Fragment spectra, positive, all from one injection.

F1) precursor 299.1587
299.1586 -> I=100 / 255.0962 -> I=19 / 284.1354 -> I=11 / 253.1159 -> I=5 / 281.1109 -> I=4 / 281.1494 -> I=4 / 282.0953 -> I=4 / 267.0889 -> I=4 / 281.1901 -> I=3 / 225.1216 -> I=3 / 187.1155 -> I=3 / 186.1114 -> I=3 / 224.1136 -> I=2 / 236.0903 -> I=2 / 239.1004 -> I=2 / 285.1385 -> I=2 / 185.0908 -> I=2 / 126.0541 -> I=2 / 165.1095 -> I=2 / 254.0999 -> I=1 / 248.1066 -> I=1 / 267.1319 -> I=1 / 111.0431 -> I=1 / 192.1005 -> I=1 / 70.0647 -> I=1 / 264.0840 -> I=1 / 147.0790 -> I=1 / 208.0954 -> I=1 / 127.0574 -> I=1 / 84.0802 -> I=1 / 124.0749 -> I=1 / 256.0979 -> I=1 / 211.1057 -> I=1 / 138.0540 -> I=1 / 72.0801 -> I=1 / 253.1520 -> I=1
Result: Ion C14H23N2O5+, likely [M+H]+ of C14H22N2O5; structure open. Estimated probability 0.84. Elutes at 2.1 min.
Assigned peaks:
- 70.0647: C4H8N+
- 72.0801: C4H10N+
- 84.0802: C5H10N+
- 111.0431: C6H7O2+
- 124.0749: C7H10NO+
- 126.0541: C6H8NO2+
- 138.0540: C7H8NO2+
- 147.0790: C10H11O+
- 185.0908: C8H13N2O3+
- 186.1114: C9H16NO3+
- 192.1005: C11H14NO2+
- 208.0954: C11H14NO3+ loss of C3H9NO2
- 211.1057: C10H15N2O3+ loss of C4H8O2
- 224.1136: C11H16N2O3+•
- 225.1216: C11H17N2O3+ loss of C3H6O2
- 236.0903: C12H14NO4+ loss of C2H9NO
- 239.1004: C11H15N2O4+ loss of C3H8O
- 253.1159: C12H17N2O4+ loss of C2H6O
- 255.0962: C11H15N2O5+ loss of C3H8
- 267.1319: C13H19N2O4+ loss of CH4O
- 284.1354: C13H20N2O5+•
- 299.1586: precursor

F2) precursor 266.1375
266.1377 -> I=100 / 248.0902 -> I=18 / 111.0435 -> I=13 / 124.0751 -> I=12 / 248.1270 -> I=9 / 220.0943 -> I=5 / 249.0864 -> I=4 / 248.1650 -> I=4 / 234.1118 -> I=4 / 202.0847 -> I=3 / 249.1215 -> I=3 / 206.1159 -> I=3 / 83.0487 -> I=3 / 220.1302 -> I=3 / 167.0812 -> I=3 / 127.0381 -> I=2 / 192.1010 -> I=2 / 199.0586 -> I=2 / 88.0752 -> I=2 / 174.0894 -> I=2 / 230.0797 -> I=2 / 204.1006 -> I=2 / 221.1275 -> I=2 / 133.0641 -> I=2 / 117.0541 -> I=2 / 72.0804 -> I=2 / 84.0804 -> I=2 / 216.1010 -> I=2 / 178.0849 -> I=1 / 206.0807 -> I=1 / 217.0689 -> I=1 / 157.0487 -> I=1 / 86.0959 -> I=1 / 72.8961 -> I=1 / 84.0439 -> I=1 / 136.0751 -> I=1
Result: Composition C14H20NO4+; not identified further. Estimated probability 0.99. Elutes at 2.4 min.
Assigned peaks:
- 72.0804: C4H10N+
- 83.0487: C5H7O+
- 84.0439: C4H6NO+
- 84.0804: C5H10N+
- 86.0959: C5H12N+
- 88.0752: C4H10NO+
- 111.0435: C6H7O2+
- 117.0541: C5H9O3+
- 124.0751: C7H10NO+
- 127.0381: C6H7O3+
- 133.0641: C9H9O+
- 136.0751: C8H10NO+
- 157.0487: C7H9O4+
- 174.0894: C11H12NO+ loss of C3H8O3
- 178.0849: C10H12NO2+ loss of C4H8O2
- 192.1010: C11H14NO2+ loss of C3H6O2
- 202.0847: C12H12NO2+ loss of C2H8O2
- 204.1006: C12H14NO2+ loss of C2H6O2
- 206.0807: C11H12NO3+ loss of C3H8O
- 206.1159: C12H16NO2+ loss of C2H4O2
- 216.1010: C13H14NO2+ loss of CH6O2
- 234.1118: C13H16NO3+ loss of CH4O
- 248.1270: C14H18NO3+ loss of H2O
- 266.1377: precursor

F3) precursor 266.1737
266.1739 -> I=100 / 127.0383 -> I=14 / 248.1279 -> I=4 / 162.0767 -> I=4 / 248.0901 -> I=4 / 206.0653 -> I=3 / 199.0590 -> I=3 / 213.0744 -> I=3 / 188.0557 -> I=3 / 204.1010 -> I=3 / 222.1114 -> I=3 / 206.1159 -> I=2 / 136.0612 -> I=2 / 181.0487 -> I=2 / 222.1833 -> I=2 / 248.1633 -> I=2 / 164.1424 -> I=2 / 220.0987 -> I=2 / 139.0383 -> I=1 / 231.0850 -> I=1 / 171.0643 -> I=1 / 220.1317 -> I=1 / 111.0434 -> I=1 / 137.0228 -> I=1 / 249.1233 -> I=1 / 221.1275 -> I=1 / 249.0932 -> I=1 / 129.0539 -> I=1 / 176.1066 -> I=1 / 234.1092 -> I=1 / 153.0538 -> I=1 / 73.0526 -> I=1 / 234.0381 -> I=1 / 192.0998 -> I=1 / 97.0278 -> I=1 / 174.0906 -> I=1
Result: Ion formula probably C15H24NO3+. Elutes at 2.1 min.

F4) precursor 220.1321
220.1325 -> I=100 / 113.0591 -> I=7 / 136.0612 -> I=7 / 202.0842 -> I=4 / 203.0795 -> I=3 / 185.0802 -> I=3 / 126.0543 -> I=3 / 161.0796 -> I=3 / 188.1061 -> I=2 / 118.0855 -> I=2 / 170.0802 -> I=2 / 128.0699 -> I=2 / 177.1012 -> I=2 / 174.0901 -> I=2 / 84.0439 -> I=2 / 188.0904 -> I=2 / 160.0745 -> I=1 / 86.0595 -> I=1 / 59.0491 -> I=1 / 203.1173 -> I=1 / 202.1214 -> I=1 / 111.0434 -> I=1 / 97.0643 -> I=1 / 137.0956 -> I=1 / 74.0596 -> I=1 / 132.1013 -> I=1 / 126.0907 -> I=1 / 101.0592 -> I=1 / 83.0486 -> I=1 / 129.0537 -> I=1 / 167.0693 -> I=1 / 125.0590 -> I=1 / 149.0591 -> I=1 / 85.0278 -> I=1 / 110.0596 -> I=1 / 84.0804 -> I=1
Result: Ion formula probably C13H18NO2+. A better scan would help confirm this. Estimated probability 0.83. Elutes at 2.0 min.
Assigned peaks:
- 59.0491: C3H7O+
- 74.0596: C3H8NO+
- 83.0486: C5H7O+
- 84.0439: C4H6NO+
- 84.0804: C5H10N+
- 85.0278: C4H5O2+
- 86.0595: C4H8NO+
- 97.0643: C6H9O+
- 101.0592: C5H9O2+
- 110.0596: C6H8NO+
- 111.0434: C6H7O2+
- 113.0591: C6H9O2+
- 118.0855: C5H12NO2+
- 125.0590: C7H9O2+ loss of C6H9N
- 126.0543: C6H8NO2+ loss of C7H10
- 126.0907: C7H12NO+ loss of C6H6O
- 128.0699: C6H10NO2+ loss of C7H8
- 132.1013: C6H14NO2+ loss of C7H4
- 137.0956: C9H13O+ loss of C4H5NO
- 149.0591: C9H9O2+ loss of C4H9N
- 160.0745: C10H10NO+ loss of C3H8O
- 174.0901: C11H12NO+ loss of C2H6O
- 188.1061: C12H14NO+ loss of CH4O
- 202.1214: C13H16NO+ loss of H2O
- 220.1325: precursor

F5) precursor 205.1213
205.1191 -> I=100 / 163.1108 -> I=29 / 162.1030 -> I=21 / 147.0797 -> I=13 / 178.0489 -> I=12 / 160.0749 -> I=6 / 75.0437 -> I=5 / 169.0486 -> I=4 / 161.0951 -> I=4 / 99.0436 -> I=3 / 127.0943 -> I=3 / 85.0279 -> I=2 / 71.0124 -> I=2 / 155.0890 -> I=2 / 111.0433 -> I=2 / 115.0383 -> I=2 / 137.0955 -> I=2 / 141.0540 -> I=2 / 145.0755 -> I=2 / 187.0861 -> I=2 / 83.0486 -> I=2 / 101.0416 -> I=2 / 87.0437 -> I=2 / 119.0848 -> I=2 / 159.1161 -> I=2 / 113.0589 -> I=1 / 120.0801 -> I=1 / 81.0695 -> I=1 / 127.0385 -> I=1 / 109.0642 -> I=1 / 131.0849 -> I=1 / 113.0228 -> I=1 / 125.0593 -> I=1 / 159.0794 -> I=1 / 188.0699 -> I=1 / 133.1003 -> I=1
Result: Tentative formulas, best first: C13H17O2+ 0.55. Under C13H17O2+: peaks explained: 163.1108 C11H15O+, 161.0951 C11H13O+, 159.1161 C12H15+, 147.0797 C10H11O+, 137.0955 C9H13O+, 131.0849 C10H11+, 119.0848 C9H11+, 113.0589 C6H9O2+, 111.0433 C6H7O2+, 109.0642 C7H9O+, 99.0436 C5H7O2+, 87.0437 C4H7O2+, 85.0279 C4H5O2+, 83.0486 C5H7O+, 81.0695 C6H9+, 75.0437 C3H7O2+, 71.0124 C3H3O2+. Mass differences fit C2H2O to 163.1108. Elutes at 2.3 min.

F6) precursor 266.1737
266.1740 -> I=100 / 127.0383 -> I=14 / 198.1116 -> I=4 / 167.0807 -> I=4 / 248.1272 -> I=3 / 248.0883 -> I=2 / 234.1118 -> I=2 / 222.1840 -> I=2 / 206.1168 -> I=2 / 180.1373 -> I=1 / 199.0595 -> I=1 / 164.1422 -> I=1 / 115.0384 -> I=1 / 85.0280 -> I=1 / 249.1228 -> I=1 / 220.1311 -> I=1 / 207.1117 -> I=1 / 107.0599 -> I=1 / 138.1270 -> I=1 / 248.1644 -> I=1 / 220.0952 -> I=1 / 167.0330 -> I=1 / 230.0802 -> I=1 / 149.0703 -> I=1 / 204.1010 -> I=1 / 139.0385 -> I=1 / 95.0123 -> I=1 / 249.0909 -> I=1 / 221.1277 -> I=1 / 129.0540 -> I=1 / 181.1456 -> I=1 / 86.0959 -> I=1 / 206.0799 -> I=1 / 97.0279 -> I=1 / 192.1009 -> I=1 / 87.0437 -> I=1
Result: Ion formula probably C15H24NO3+. Estimated probability 0.88. Elutes at 2.3 min.
Assigned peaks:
- 85.0280: C4H5O2+
- 86.0959: C5H12N+
- 95.0123: C5H3O2+
- 97.0279: C5H5O2+
- 115.0384: C5H7O3+
- 127.0383: C6H7O3+
- 129.0540: C6H9O3+
- 138.1270: C9H16N+
- 139.0385: C7H7O3+
- 164.1422: C11H18N+
- 180.1373: C11H18NO+ loss of C4H6O2
- 192.1009: C11H14NO2+ loss of C4H10O
- 198.1116: C10H16NO3+ loss of C5H8
- 204.1010: C12H14NO2+ loss of C3H10O
- 206.1168: C12H16NO2+ loss of C3H8O
- 220.1311: C13H18NO2+ loss of C2H6O
- 222.1840: C14H24NO+ loss of CO2
- 266.1740: precursor

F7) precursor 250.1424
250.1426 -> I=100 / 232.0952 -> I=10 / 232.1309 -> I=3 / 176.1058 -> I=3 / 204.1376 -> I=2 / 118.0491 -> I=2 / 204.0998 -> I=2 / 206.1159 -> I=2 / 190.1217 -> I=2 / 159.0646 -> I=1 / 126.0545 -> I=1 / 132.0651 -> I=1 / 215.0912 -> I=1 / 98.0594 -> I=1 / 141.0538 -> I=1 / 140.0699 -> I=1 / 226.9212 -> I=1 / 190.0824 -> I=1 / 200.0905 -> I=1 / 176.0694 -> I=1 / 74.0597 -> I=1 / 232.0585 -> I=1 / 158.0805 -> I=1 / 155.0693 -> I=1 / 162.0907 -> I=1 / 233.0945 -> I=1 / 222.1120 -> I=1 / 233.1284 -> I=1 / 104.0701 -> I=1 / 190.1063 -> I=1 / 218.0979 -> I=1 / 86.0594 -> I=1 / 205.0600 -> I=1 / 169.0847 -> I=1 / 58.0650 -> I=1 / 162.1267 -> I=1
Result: Composition C14H20NO3+; not identified further. Estimated probability 1.00. Elutes at 2.1 min.
Assigned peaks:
- 58.0650: C3H8N+
- 74.0597: C3H8NO+
- 86.0594: C4H8NO+
- 98.0594: C5H8NO+
- 104.0701: C4H10NO2+
- 118.0491: C4H8NO3+
- 126.0545: C6H8NO2+
- 132.0651: C5H10NO3+
- 140.0699: C7H10NO2+
- 141.0538: C7H9O3+
- 155.0693: C8H11O3+ loss of C6H9N
- 158.0805: C7H12NO3+ loss of C7H8
- 162.0907: C10H12NO+ loss of C4H8O2
- 162.1267: C11H16N+ loss of C3H4O3
- 169.0847: C9H13O3+ loss of C5H7N
- 176.0694: C10H10NO2+ loss of C4H10O
- 176.1058: C11H14NO+ loss of C3H6O2
- 190.1217: C12H16NO+ loss of C2H4O2
- 204.0998: C12H14NO2+ loss of C2H6O
- 204.1376: C13H18NO+ loss of CH2O2
- 206.1159: C12H16NO2+ loss of C2H4O
- 222.1120: C12H16NO3+ loss of C2H4
- 250.1426: precursor

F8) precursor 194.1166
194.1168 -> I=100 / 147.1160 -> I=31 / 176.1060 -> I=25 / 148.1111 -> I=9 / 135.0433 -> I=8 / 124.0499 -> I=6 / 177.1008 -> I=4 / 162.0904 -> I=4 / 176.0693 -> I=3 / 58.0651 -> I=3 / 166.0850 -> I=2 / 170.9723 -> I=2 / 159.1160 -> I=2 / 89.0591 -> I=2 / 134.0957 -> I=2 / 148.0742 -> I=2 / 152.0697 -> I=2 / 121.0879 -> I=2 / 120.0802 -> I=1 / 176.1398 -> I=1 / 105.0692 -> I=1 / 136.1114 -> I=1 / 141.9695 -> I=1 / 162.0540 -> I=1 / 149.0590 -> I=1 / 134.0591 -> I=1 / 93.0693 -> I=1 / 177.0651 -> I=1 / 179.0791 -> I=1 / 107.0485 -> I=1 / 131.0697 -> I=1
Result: Composition C11H16NO2+; not identified further. Estimated probability 1.00. Elutes at 2.2 min.
Assigned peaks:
- 58.0651: C3H8N+
- 105.0692: C8H9+ loss of C3H7NO2
- 120.0802: C8H10N+ loss of C3H6O2
- 134.0957: C9H12N+ loss of C2H4O2
- 135.0433: C8H7O2+ loss of C3H9N
- 136.1114: C9H14N+ loss of C2H2O2
- 148.0742: C9H10NO+ loss of C2H6O
- 148.1111: C10H14N+ loss of CH2O2
- 152.0697: C8H10NO2+ loss of C3H6
- 162.0904: C10H12NO+ loss of CH4O
- 166.0850: C9H12NO2+ loss of C2H4
- 176.1060: C11H14NO+ loss of H2O
- 194.1168: precursor

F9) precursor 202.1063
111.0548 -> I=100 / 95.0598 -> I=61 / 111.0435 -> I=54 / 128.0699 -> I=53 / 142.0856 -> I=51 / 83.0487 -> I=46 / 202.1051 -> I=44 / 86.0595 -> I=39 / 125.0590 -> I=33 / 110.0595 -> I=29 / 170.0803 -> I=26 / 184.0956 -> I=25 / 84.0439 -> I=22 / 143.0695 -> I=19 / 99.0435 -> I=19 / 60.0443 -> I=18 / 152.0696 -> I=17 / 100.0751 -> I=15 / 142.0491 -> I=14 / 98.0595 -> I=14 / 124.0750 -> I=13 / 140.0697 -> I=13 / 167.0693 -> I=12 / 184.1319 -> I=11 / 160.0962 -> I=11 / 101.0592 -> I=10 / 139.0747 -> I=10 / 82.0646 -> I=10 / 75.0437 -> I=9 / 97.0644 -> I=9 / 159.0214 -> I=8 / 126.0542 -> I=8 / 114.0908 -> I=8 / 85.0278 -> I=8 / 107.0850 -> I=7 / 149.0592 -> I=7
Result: Composition C9H16NO4+; not identified further. Estimated probability 1.00. Elutes at 2.0 min.
Assigned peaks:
- 60.0443: C2H6NO+
- 75.0437: C3H7O2+
- 82.0646: C5H8N+
- 83.0487: C5H7O+
- 84.0439: C4H6NO+
- 85.0278: C4H5O2+
- 86.0595: C4H8NO+
- 98.0595: C5H8NO+
- 99.0435: C5H7O2+
- 100.0751: C5H10NO+
- 101.0592: C5H9O2+
- 107.0850: C8H11+ loss of CH5NO4
- 110.0595: C6H8NO+ loss of C3H8O3
- 111.0435: C6H7O2+ loss of C3H9NO2
- 114.0908: C6H12NO+ loss of C3H4O3
- 124.0750: C7H10NO+ loss of C2H6O3
- 125.0590: C7H9O2+ loss of C2H7NO2
- 126.0542: C6H8NO2+ loss of C3H8O2
- 128.0699: C6H10NO2+ loss of C3H6O2
- 139.0747: C8H11O2+ loss of CH5NO2
- 140.0697: C7H10NO2+ loss of C2H6O2
- 142.0491: C6H8NO3+ loss of C3H8O
- 142.0856: C7H12NO2+ loss of C2H4O2
- 143.0695: C7H11O3+ loss of C2H5NO
- 149.0592: C9H9O2+ loss of 2 H2O + NH3
- 152.0696: C8H10NO2+ loss of CH6O2
- 160.0962: C7H14NO3+ loss of C2H2O
- 167.0693: C9H11O3+ loss of H2O + NH3
- 170.0803: C8H12NO3+ loss of CH4O
- 184.0956: C9H14NO3+ loss of H2O
- 202.1051: precursor

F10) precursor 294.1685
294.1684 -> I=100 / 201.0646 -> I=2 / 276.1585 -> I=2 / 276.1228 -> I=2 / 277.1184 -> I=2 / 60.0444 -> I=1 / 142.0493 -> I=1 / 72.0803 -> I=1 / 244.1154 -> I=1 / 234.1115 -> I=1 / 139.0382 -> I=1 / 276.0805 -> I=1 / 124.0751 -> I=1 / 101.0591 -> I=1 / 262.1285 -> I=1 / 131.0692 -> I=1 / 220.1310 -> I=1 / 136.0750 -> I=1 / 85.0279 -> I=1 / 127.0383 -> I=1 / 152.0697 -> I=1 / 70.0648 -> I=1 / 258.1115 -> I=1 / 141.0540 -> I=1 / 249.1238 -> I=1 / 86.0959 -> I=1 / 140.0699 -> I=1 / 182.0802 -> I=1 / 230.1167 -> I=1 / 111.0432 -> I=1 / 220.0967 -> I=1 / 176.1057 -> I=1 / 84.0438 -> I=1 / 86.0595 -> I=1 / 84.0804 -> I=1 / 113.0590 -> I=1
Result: Ion formula probably C16H24NO4+. Estimated probability 0.57. Elutes at 2.3 min.
Assigned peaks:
- 60.0444: C2H6NO+
- 70.0648: C4H8N+
- 72.0803: C4H10N+
- 84.0438: C4H6NO+
- 84.0804: C5H10N+
- 85.0279: C4H5O2+
- 86.0595: C4H8NO+
- 86.0959: C5H12N+
- 101.0591: C5H9O2+
- 111.0432: C6H7O2+
- 113.0590: C6H9O2+
- 124.0751: C7H10NO+
- 127.0383: C6H7O3+
- 131.0692: C6H11O3+
- 136.0750: C8H10NO+
- 139.0382: C7H7O3+
- 140.0699: C7H10NO2+
- 141.0540: C7H9O3+
- 142.0493: C6H8NO3+
- 152.0697: C8H10NO2+
- 176.1057: C11H14NO+
- 182.0802: C9H12NO3+
- 230.1167: C14H16NO2+ loss of C2H8O2
- 234.1115: C13H16NO3+ loss of C3H8O
- 276.1585: C16H22NO3+ loss of H2O
- 294.1684: precursor

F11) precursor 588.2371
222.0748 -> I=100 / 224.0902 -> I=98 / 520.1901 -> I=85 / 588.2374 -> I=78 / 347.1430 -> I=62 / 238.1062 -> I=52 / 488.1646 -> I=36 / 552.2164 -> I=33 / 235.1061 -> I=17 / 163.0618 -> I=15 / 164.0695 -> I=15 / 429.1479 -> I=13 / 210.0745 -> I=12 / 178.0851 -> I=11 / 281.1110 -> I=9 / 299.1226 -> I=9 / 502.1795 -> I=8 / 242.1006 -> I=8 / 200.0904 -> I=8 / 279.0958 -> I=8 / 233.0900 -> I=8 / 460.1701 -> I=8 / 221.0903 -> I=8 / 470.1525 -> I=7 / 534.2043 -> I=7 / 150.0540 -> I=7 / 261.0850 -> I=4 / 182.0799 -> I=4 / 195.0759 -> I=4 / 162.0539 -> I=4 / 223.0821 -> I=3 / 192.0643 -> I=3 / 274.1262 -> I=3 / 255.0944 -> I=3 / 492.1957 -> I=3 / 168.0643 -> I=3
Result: Tentative formulas, best first: C25H38N3O13+ 0.18. Mass differences fit 2 H2O to 552.2164. Elutes at 2.1 min.

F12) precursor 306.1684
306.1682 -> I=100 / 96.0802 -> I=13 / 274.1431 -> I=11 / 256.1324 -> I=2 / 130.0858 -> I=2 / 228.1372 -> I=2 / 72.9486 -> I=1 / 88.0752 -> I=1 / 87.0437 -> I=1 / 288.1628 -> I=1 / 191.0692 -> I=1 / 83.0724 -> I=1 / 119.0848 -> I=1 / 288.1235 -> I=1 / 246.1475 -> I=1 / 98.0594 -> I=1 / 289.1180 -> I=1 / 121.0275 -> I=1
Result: Ion C17H24NO4+, likely [M+H]+ of C17H23NO4; structure open. Estimated probability 0.79. Elutes at 2.4 min.
Ranked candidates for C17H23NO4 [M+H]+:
- COC1CC=C2CCN3CCCC4(O)COC(=O)C=C4C23C1 (0.19)
- not listed (0.81)
Assigned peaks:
- 87.0437: C4H7O2+
- 88.0752: C4H10NO+
- 96.0802: C6H10N+
- 98.0594: C5H8NO+
- 119.0848: C9H11+
- 121.0275: C7H5O2+
- 130.0858: C6H12NO2+
- 191.0692: C11H11O3+
- 228.1372: C15H18NO+ loss of C2H6O3
- 246.1475: C15H20NO2+ loss of C2H4O2
- 256.1324: C16H18NO2+ loss of CH6O2
- 274.1431: C16H20NO3+ loss of CH4O
- 306.1682: precursor

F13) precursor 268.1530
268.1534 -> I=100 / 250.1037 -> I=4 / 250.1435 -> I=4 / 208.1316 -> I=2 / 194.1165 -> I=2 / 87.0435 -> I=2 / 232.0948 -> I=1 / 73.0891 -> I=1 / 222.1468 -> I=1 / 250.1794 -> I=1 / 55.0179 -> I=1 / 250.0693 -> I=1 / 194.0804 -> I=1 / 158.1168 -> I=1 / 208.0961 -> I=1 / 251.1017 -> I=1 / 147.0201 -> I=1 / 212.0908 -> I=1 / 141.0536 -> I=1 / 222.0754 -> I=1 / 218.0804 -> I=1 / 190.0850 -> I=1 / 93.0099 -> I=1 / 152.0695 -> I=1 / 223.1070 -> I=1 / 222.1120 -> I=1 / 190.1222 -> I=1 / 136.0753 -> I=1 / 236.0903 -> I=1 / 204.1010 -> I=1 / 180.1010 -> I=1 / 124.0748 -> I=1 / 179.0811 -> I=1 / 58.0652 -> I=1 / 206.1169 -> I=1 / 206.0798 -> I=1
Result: Ion formula probably C14H22NO4+. Estimated probability 0.82. Elutes at 2.1 min.
Assigned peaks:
- 55.0179: C3H3O+
- 58.0652: C3H8N+
- 87.0435: C4H7O2+
- 124.0748: C7H10NO+
- 136.0753: C8H10NO+
- 141.0536: C7H9O3+
- 152.0695: C8H10NO2+
- 158.1168: C8H16NO2+
- 180.1010: C10H14NO2+ loss of C4H8O2
- 190.0850: C11H12NO2+ loss of C3H10O2
- 190.1222: C12H16NO+ loss of C2H6O3
- 194.0804: C10H12NO3+ loss of C4H10O
- 194.1165: C11H16NO2+ loss of C3H6O2
- 204.1010: C12H14NO2+ loss of C2H8O2
- 206.0798: C11H12NO3+ loss of C3H10O
- 206.1169: C12H16NO2+ loss of C2H6O2
- 208.0961: C11H14NO3+ loss of C3H8O
- 208.1316: C12H18NO2+ loss of C2H4O2
- 212.0908: C10H14NO4+ loss of C4H8
- 222.1120: C12H16NO3+ loss of C2H6O
- 222.1468: C13H20NO2+ loss of CH2O2
- 268.1534: precursor

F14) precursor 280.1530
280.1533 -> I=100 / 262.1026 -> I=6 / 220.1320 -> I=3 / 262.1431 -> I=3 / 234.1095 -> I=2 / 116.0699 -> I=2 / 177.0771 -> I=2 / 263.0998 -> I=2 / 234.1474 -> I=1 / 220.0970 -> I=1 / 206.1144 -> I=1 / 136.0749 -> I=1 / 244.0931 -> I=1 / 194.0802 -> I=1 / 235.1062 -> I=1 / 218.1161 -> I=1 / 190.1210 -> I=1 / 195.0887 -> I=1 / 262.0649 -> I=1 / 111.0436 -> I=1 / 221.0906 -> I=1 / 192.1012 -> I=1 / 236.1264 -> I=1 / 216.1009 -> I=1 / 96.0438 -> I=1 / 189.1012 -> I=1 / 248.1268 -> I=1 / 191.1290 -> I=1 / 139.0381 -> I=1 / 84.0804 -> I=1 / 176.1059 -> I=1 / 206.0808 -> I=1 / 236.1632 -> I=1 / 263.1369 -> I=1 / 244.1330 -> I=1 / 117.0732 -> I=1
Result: Ion formula probably C15H22NO4+. Estimated probability 0.80. Elutes at 2.0 min.
Assigned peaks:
- 84.0804: C5H10N+
- 96.0438: C5H6NO+
- 111.0436: C6H7O2+
- 116.0699: C5H10NO2+
- 136.0749: C8H10NO+
- 139.0381: C7H7O3+
- 176.1059: C11H14NO+
- 177.0771: C10H11NO2+•
- 190.1210: C12H16NO+ loss of C3H6O3
- 191.1290: C12H17NO+•
- 192.1012: C11H14NO2+ loss of C4H8O2
- 194.0802: C10H12NO3+ loss of C5H10O
- 195.0887: C10H13NO3+•
- 206.0808: C11H12NO3+ loss of C4H10O
- 216.1009: C13H14NO2+ loss of C2H8O2
- 218.1161: C13H16NO2+ loss of C2H6O2
- 220.1320: C13H18NO2+ loss of C2H4O2
- 234.1474: C14H20NO2+ loss of CH2O2
- 236.1264: C13H18NO3+ loss of C2H4O
- 236.1632: C14H22NO2+ loss of CO2
- 248.1268: C14H18NO3+ loss of CH4O
- 262.1431: C15H20NO3+ loss of H2O
- 280.1533: precursor

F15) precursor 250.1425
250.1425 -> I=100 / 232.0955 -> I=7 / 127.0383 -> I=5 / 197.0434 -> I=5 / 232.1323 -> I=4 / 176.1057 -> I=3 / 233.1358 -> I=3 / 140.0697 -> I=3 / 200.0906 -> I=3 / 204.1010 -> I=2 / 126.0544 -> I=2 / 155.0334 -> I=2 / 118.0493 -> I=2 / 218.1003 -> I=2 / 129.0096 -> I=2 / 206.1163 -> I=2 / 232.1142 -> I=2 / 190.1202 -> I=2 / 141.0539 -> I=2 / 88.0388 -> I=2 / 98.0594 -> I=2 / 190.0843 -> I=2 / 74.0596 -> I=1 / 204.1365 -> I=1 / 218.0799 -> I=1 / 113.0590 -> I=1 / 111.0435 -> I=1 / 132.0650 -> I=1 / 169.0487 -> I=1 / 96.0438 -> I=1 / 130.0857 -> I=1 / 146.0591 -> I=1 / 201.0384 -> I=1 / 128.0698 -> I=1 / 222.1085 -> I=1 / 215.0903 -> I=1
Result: Ion formula probably C14H20NO3+. Estimated probability 0.72. Elutes at 2.2 min.
Assigned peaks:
- 74.0596: C3H8NO+
- 88.0388: C3H6NO2+
- 96.0438: C5H6NO+
- 98.0594: C5H8NO+
- 111.0435: C6H7O2+
- 113.0590: C6H9O2+
- 118.0493: C4H8NO3+
- 126.0544: C6H8NO2+
- 127.0383: C6H7O3+
- 128.0698: C6H10NO2+
- 130.0857: C6H12NO2+
- 132.0650: C5H10NO3+
- 140.0697: C7H10NO2+
- 141.0539: C7H9O3+
- 146.0591: C9H8NO+
- 176.1057: C11H14NO+ loss of C3H6O2
- 190.0843: C11H12NO2+ loss of C3H8O
- 204.1010: C12H14NO2+ loss of C2H6O
- 204.1365: C13H18NO+ loss of CH2O2
- 206.1163: C12H16NO2+ loss of C2H4O
- 232.1323: C14H18NO2+ loss of H2O
- 250.1425: precursor

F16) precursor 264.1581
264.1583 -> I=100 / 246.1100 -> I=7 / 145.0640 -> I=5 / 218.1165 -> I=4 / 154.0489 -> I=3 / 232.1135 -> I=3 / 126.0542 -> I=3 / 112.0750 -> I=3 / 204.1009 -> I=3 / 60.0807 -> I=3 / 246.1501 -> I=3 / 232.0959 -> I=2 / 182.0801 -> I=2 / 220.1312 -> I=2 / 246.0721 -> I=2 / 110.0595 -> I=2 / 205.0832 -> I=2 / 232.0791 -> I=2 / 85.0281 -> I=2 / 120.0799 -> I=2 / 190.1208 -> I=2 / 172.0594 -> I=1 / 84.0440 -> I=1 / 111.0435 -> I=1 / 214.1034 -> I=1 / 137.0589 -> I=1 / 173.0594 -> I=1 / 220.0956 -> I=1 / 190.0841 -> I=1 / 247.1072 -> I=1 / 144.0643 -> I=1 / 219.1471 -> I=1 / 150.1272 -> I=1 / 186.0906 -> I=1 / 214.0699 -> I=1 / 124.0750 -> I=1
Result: Ion formula probably C15H22NO3+. Estimated probability 0.72. Elutes at 2.2 min.
Assigned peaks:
- 60.0807: C3H10N+
- 84.0440: C4H6NO+
- 85.0281: C4H5O2+
- 110.0595: C6H8NO+
- 111.0435: C6H7O2+
- 112.0750: C6H10NO+
- 120.0799: C8H10N+
- 124.0750: C7H10NO+
- 126.0542: C6H8NO2+
- 137.0589: C8H9O2+
- 144.0643: C6H10NO3+
- 145.0640: C10H9O+
- 150.1272: C10H16N+
- 154.0489: C7H8NO3+
- 182.0801: C9H12NO3+ loss of C6H10
- 186.0906: C12H12NO+ loss of C3H10O2
- 190.1208: C12H16NO+ loss of C3H6O2
- 204.1009: C12H14NO2+ loss of C3H8O
- 218.1165: C13H16NO2+ loss of C2H6O
- 220.0956: C12H14NO3+ loss of C3H8
- 220.1312: C13H18NO2+ loss of C2H4O
- 264.1583: precursor

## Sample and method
Source given for the study: environmental samples
Sample: material: marine dissolved organic matter, PPL extract; method: laboratory 30; extract: PPL solid-phase extraction
Dataset: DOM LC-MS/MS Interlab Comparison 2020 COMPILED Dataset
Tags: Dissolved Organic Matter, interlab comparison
